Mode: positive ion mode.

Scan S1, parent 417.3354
{59.9654, 9}
{95.0855, 18} = C7H11+
{107.0843, 15} = C8H11+
{114.0382, 9}
{135.1175, 13}
{145.1033, 12}
{147.1179, 34}
{150.9842, 10}
{151.0726, 14}
{151.1088, 10}
{159.1152, 14} = C12H15+
{161.1324, 72} = C12H17+
{162.1335, 12}
{163.1158, 9}
{166.0894, 10}
{167.0399, 11}
{173.1331, 11}
{191.1122, 10}
{199.1578, 9}
{215.1737, 9}
{226.0257, 9}
{233.1152, 9} = C14H17O3+
{255.2100, 76} = C19H27+
{261.2584, 9}
{273.2205, 100} = C19H29O+
{274.2215, 37}
{370.3021, 9}
{417.3293, 17}
Identity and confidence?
Tentatively Tigogenin, CC1CCC2(OC1)OC1CC3C4CCC5CC(O)CCC5(C)C4CCC3(C)C1C2C or a related isomer (C27H44O3, [M+H]+). Confidence 0.56. Eluted at 758 s.
Structure candidates for C27H44O3 [M+H]+, most likely first: Tigogenin, CC1CCC2(OC1)OC1CC3C4CCC5CC(O)CCC5(C)C4CCC3(C)C1C2C 0.26; CC1CCC2(OC1)OC1CC3C4CCC5CCC(O)CC5(C)C4CCC3(C)C1C2C 0.15; CC1=C(CCC(C)CO)OC2CC3C4CCC5CC(O)CCC5(C)C4CCC3(C)C12 0.12; CC1CCC2(OC1)OC1CC3C4CCC5CCCCC5(C)C4CC(O)C3(C)C1C2C 0.07; CC1CCC2(OC1)OC1CC3C4CCC5C(O)CCCC5(C)C4CCC3(C)C1C2C 0.04; other 0.36

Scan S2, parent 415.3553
{107.0832, 4}
{123.0779, 4}
{145.1041, 4}
{151.0748, 100} = C9H11O2+
{152.0801, 12}
{161.1335, 4}
{163.0738, 4}
{176.0795, 4}
{177.0917, 9}
{191.1067, 24} = C12H15O2+
{192.1088, 5}
{205.1215, 6} = C13H17O2+
{317.2478, 4}
{413.2816, 4}
Identity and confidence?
Tentative composition C28H47O2+. A better scan would help confirm this. Confidence 0.60. Eluted at 763 s.
Structure candidates for C28H46O2 [M+H]+, most likely first: CC(C)=CCCC(C)CCCC(C)CCCC1(C)CCc2cc(O)c(C)c(C)c2O1 0.09; CC(C)=CCCC(C)CCCC(C)CCCC1(C)CCc2c(C)c(O)cc(C)c2O1 0.05; CC(=CCCC(C)CCCC1(C)CCc2c(C)c(O)cc(C)c2O1)CCCC(C)C 0.05; CC(=CCCC(C)CCCC1(C)CCc2cc(O)c(C)c(C)c2O1)CCCC(C)C 0.05; CC(=CCCC1(C)CCc2cc(O)c(C)c(C)c2O1)CCCC(C)CCCC(C)C 0.03; other 0.73

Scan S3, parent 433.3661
{93.0708, 5}
{107.0525, 3}
{109.1003, 3}
{111.1194, 3}
{116.9757, 4}
{121.1049, 3}
{123.0796, 7} = C8H11O+
{133.9290, 3}
{150.0693, 3}
{151.0748, 100} = C9H11O2+
{152.0782, 15}
{156.1099, 3}
{161.1342, 3}
{168.9039, 4}
{176.0829, 4}
{177.0921, 4}
{185.1598, 3}
{191.0196, 3}
{191.1041, 10}
{192.1097, 5}
{201.1574, 3}
{202.9545, 3}
{205.1195, 9}
{225.1332, 3}
{238.2726, 5}
{268.0886, 3}
{307.0741, 3}
{414.3442, 5}
Which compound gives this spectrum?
C28H49O3+; most likely C28H48O3 as [M+H]+. No structure assigned. A better scan would help confirm this. Confidence 0.72. Eluted at 772 s.
Structure candidates for C28H48O3 [M+H]+, most likely first: 13'-Hydroxy-gamma-tocopherol, Cc1c(O)cc2c(c1C)OC(C)(CCCC(C)CCCC(C)CCCC(C)CO)CC2 0.17; other 0.83

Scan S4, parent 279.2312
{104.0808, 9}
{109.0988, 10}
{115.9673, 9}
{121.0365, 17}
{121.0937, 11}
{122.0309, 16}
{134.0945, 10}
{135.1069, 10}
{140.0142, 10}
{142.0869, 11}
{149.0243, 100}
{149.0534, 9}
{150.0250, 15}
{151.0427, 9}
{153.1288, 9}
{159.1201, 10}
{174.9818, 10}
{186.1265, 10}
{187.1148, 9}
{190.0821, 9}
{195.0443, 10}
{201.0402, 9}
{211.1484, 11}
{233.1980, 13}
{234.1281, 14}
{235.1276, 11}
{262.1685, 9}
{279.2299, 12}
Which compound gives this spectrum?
Tentative composition C18H31O2+. Some main peaks are unassigned, so the spectrum may be mixed. Eluted at 779 s.

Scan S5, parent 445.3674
{107.0873, 12}
{110.0928, 8}
{121.1038, 12}
{137.0951, 11} = C9H13O+
{146.9834, 8}
{149.0956, 21} = C10H13O+
{163.0752, 8} = C10H11O2+
{163.1093, 14}
{164.0805, 19}
{165.0907, 100} = C10H13O2+
{166.0941, 12}
{178.1036, 10}
{184.8919, 14}
{189.0922, 10}
{191.1028, 10}
{191.1772, 9}
{203.1074, 9}
{204.1074, 17}
{204.1454, 10}
{205.1223, 21} = C13H17O2+
{219.1354, 8}
{229.2406, 8}
{245.1483, 9}
{367.0920, 12}
{427.3526, 8}
{428.3633, 19} = C29H48O2+•
{429.3622, 13}
{443.3387, 12}
Best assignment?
C29H49O3+; most likely C29H48O3 as [M+H]+. No structure assigned. Class: Prenol lipids. Confidence 0.77. Eluted at 785 s.

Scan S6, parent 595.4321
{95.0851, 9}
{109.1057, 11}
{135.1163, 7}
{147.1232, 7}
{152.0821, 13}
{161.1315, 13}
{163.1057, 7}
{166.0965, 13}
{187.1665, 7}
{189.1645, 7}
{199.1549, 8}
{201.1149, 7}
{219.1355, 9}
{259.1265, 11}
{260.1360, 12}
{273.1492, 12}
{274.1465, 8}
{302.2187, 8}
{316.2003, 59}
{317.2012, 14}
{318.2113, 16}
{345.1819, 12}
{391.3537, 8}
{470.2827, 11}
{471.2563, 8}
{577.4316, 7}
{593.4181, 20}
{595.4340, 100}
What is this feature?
Fragments with one fitting formula: 166.0965 C8H12N3O+, 161.1315 C12H17+, 147.1232 C5H15N4O+, 135.1163 C10H15+, 95.0851 C7H11+. No confident formula. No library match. Eluted at 788 s.

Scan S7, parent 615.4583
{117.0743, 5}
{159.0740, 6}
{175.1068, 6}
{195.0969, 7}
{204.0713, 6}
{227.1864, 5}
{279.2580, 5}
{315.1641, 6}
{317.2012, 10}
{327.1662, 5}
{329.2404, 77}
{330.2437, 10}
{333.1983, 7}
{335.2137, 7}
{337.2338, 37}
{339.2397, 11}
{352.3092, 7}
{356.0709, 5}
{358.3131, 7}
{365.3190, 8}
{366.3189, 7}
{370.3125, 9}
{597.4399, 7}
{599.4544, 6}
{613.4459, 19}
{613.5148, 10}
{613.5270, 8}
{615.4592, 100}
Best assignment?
Tentative composition C36H64NaO6+. The call may need more than this one scan. Eluted at 790 s.

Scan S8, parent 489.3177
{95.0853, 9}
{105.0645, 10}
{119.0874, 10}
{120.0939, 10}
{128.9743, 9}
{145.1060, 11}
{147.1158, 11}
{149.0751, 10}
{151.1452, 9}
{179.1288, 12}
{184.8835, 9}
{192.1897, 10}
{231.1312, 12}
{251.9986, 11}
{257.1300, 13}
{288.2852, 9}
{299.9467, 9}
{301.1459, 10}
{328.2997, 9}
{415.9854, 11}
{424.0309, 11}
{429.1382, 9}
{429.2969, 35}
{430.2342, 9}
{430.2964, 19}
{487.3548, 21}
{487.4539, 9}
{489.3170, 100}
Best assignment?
Tentative composition C27H46NaO6+. Eluted at 791 s.

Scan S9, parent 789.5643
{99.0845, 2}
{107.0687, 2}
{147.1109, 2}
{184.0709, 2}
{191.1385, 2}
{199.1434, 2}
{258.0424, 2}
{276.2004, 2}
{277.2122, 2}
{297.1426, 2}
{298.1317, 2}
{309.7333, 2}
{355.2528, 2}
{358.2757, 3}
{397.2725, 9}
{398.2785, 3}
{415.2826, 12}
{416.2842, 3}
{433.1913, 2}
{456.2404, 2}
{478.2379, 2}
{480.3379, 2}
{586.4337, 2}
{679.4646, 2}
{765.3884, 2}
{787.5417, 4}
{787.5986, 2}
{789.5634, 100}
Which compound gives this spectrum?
Tentative composition C48H78NaO7+. A better scan would help confirm this. Eluted at 791 s.

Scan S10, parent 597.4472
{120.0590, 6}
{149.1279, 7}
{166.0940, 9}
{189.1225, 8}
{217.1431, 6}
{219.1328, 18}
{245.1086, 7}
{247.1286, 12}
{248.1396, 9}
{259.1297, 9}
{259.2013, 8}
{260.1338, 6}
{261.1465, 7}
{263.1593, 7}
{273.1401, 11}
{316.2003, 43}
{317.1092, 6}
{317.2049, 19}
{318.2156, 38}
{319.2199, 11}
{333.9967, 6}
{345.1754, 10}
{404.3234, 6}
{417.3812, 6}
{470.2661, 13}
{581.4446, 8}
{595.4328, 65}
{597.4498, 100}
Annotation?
Fragments with one fitting formula: 149.1279 C6H17N2O2+. No confident formula. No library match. Eluted at 791 s.

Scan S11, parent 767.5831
{135.1147, 5}
{167.1080, 3}
{181.1256, 3}
{195.1354, 6}
{215.1789, 4} = C16H23+
{221.1525, 5} = C14H21O2+
{229.1905, 4}
{261.1830, 4} = C17H25O2+
{339.2640, 13}
{357.2779, 100} = C24H37O2+
{358.2802, 22}
{359.2834, 7}
{714.5503, 4}
Identity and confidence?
The ion is C48H79O7+. Class: Steroids and steroid derivatives. A better scan would help confirm this. Confidence 0.91. Eluted at 792 s.

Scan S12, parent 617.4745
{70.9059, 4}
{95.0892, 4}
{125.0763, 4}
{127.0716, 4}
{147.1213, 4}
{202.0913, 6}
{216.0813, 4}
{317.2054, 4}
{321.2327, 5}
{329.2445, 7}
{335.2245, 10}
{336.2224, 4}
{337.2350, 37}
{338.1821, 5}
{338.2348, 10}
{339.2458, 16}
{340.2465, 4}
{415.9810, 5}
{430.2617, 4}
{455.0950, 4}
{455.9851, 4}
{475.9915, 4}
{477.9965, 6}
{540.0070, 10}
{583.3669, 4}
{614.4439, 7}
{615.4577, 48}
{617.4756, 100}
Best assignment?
Tentative composition C36H66NaO6+. Eluted at 793 s.

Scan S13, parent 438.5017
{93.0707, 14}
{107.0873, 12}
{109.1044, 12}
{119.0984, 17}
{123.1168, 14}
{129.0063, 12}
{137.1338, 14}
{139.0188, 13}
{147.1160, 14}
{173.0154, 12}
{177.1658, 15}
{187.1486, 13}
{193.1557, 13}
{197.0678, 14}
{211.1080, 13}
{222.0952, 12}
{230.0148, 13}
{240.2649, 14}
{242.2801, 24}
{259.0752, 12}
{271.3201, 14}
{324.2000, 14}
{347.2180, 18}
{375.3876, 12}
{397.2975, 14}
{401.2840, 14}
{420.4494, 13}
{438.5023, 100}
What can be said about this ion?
Tentative composition C30H64N+. A better scan would help confirm this. Some main peaks are unassigned, so the spectrum may be mixed. Eluted at 798 s.

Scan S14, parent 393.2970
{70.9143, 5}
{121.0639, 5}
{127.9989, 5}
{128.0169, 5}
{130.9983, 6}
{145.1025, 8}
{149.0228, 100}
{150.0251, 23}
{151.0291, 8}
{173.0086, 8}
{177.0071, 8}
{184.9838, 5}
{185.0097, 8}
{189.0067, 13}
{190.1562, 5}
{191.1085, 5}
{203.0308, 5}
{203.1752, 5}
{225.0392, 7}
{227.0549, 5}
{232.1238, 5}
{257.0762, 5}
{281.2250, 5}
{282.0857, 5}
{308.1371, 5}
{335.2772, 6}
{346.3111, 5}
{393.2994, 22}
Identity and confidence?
Tentative composition C22H42NaO4+. A better scan would help confirm this. Eluted at 803 s.

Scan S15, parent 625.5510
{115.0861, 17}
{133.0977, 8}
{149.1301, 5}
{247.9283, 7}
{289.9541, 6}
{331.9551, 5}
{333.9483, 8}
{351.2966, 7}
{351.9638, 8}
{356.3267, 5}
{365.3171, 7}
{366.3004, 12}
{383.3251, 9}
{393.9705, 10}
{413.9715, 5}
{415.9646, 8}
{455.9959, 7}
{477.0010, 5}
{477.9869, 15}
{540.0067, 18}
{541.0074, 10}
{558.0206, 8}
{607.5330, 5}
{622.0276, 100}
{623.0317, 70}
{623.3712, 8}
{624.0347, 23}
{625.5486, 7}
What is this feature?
The ion is C37H73N2O5+. Some main peaks are unassigned, so the spectrum may be mixed. Eluted at 807 s.

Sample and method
Organisms in the study include: Homo sapiens, Rattus norvegicus
Acquired on: maXis
Preparation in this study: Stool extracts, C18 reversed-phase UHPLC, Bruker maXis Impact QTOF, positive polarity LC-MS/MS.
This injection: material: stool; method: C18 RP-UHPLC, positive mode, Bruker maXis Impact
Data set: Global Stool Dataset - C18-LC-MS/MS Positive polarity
